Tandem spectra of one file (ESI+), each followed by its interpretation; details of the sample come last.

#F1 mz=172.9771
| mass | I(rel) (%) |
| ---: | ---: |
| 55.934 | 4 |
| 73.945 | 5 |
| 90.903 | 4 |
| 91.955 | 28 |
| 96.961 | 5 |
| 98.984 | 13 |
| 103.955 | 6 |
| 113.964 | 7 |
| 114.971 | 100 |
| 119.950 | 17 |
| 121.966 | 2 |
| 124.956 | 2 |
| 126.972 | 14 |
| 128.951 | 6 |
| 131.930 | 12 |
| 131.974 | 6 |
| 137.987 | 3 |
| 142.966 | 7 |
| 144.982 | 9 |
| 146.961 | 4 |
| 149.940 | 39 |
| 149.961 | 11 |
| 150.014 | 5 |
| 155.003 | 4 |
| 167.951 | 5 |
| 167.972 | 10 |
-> Reads as inorganic or metal-containing ion. (p = 0.80). tR 0.6 min.

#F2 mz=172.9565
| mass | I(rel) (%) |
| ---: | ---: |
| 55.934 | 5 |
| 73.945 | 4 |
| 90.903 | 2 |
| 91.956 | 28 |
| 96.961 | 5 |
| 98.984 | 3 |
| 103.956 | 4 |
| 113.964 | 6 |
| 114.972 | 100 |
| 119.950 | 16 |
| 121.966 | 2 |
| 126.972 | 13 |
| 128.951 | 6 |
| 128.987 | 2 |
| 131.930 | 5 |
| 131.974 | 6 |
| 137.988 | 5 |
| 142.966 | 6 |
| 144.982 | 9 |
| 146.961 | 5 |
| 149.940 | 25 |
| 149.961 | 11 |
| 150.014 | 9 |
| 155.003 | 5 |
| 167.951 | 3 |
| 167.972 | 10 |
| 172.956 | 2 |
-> Reads as inorganic or metal-containing ion. (p = 0.80). tR 0.7 min.

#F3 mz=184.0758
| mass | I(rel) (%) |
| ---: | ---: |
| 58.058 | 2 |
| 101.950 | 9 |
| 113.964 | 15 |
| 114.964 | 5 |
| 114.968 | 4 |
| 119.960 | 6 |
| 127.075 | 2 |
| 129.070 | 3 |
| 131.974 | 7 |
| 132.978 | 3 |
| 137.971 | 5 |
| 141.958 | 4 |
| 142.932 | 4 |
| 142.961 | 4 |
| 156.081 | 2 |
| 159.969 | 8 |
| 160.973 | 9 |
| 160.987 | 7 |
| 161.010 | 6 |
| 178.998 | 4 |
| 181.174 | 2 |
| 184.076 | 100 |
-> Reads as inorganic or metal-containing ion. (p = 0.80). tR 0.7 min.

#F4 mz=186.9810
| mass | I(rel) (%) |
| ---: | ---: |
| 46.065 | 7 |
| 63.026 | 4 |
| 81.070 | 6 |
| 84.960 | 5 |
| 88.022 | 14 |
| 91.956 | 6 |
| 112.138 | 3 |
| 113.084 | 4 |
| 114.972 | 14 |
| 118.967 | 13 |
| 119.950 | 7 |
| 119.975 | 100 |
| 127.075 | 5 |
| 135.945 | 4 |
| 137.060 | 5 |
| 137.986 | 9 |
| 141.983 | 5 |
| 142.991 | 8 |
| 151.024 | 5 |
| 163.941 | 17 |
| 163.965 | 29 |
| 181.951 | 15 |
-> Reads as inorganic or metal-containing ion. (p = 0.65). tR 0.7 min.

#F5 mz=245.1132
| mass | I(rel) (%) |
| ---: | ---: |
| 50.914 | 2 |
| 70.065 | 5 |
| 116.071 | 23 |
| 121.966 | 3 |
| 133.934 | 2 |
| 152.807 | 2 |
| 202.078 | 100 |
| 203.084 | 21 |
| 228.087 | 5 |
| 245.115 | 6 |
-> Composition C10H17N2O5+; not identified further. This ion alone may not settle the call. Some main peaks are unassigned, so the spectrum may be mixed. tR 0.7 min.

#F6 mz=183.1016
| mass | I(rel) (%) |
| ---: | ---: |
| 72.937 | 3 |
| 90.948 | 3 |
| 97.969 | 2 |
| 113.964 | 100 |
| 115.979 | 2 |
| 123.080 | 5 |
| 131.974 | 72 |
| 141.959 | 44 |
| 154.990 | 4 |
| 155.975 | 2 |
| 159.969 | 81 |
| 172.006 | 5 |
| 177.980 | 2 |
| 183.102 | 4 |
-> Reads as inorganic or metal-containing ion. (p = 0.80). tR 0.7 min.

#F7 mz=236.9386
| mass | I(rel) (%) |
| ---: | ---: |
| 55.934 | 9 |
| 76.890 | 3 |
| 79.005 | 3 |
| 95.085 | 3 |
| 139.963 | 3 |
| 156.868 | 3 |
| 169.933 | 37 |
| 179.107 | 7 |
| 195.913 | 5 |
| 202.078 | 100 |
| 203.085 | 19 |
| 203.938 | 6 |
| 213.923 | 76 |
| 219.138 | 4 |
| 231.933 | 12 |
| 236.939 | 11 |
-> Reads as inorganic or metal-containing ion. (p = 0.80). tR 0.7 min.

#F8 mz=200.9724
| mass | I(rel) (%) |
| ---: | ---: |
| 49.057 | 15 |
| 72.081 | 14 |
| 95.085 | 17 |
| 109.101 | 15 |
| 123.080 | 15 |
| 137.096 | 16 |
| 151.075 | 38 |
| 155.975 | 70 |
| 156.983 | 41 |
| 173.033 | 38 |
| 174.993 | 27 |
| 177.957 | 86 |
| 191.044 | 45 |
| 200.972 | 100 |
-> Likely iron adduct ion: FeC5H7NO4+. (p = 0.69). tR 0.7 min.

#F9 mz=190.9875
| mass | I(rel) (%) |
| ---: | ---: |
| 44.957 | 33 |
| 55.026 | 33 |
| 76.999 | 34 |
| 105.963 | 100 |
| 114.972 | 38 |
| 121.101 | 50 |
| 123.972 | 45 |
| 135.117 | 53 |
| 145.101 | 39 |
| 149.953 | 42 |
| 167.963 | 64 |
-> Reads as inorganic or metal-containing ion. This scan alone may not settle the call. (p = 0.78). tR 0.7 min.

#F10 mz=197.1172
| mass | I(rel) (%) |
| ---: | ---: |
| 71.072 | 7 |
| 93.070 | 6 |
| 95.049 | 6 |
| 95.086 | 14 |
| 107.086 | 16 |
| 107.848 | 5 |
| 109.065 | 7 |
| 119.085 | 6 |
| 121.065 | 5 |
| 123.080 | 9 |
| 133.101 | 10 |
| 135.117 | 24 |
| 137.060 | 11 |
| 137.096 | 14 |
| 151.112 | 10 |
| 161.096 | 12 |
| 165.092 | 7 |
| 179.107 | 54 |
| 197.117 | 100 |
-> [M+H]+ of C11H16O3; best candidate, uncertain: Loliolide, CC1(C)CC(O)CC2(C)OC(=O)C=C12. Class: Benzofurans. (p = 0.63). tR 0.7 min.
Annotated peaks: m/z 93.070 C7H9+; m/z 95.049 C6H7O+; m/z 95.086 C7H11+; m/z 107.086 C8H11+ (C3H6O3 lost); m/z 109.065 C7H9O+ (C4H8O2 lost); m/z 119.085 C9H11+ (C2H6O3 lost); m/z 121.065 C8H9O+ (C3H8O2 lost); m/z 123.080 C8H11O+ (C3H6O2 lost); m/z 133.101 C10H13+ (CH2O2 + H2O lost); m/z 135.117 C10H15+ (CH2O3 lost); m/z 137.060 C8H9O2+ (C3H8O lost); m/z 137.096 C9H13O+ (C2H4O2 lost); m/z 151.112 C10H15O+ (CH2O2 lost); m/z 161.096 C11H13O+ (2 H2O lost); m/z 165.092 C10H13O2+ (CH4O lost); m/z 179.107 C11H15O2+ (H2O lost); m/z 197.117 C11H17O3+ (precursor)
Candidates for C11H16O3 [M+H]+, with the chance of each: 0.63 Loliolide, CC1(C)CC(O)CC2(C)OC(=O)C=C12; 0.37 none of these

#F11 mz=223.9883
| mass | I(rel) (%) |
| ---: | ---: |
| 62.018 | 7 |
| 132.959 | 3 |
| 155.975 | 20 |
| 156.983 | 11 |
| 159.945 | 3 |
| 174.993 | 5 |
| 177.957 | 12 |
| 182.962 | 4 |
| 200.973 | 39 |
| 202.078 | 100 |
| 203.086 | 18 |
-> Reads as metal adduct ion. (p = 0.80). tR 0.7 min.

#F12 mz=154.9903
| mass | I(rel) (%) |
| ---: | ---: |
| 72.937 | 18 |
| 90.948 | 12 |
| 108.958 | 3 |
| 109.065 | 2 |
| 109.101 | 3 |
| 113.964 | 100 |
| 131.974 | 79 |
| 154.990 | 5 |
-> Reads as inorganic or metal-containing ion. (p = 0.80). tR 0.7 min.

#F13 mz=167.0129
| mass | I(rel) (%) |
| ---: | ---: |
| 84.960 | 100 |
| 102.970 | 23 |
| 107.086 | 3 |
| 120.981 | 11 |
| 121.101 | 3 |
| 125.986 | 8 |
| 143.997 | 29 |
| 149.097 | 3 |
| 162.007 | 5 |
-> Reads as inorganic or metal-containing ion. (p = 0.80). tR 0.8 min.

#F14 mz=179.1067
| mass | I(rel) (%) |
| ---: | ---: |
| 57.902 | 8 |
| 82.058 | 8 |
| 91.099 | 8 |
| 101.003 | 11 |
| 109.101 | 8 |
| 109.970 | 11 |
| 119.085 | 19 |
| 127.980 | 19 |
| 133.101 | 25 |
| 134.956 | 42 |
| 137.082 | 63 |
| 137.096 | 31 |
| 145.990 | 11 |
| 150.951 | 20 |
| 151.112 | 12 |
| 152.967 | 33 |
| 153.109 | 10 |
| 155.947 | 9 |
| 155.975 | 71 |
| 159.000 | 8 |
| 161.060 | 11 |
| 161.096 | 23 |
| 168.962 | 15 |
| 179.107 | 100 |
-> Best ion formula, uncertain: C11H15O2+. tR 0.8 min.

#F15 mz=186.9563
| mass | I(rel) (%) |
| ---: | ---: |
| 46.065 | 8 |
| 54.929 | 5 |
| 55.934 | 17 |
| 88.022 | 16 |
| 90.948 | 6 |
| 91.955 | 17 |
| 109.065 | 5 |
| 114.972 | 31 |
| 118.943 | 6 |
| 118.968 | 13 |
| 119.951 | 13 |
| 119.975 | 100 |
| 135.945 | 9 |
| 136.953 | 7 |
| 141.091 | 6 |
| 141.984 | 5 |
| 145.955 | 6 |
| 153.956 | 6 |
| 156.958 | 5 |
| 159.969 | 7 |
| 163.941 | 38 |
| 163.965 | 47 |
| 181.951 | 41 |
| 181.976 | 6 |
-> Reads as inorganic or metal-containing ion. (p = 0.80). tR 0.8 min.

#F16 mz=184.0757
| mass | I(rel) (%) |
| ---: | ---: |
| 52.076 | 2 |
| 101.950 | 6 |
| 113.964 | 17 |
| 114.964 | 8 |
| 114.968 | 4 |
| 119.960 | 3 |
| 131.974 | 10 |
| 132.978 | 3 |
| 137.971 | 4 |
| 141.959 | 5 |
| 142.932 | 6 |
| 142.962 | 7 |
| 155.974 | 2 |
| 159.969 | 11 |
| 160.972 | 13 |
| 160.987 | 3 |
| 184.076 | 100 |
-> Reads as inorganic or metal-containing ion. (p = 0.80). tR 0.8 min.

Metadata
Listed for the study as a whole: Synechococcus, environmental samples
Acquired on: Orbitrap Exploris 480
Method: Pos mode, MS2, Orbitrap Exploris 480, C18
Material: algal extract only
Title: DOM Interlab Ring Trial LCMS - Lab 26
Tags: LCMS, DOM, Algal, Interlab
Repository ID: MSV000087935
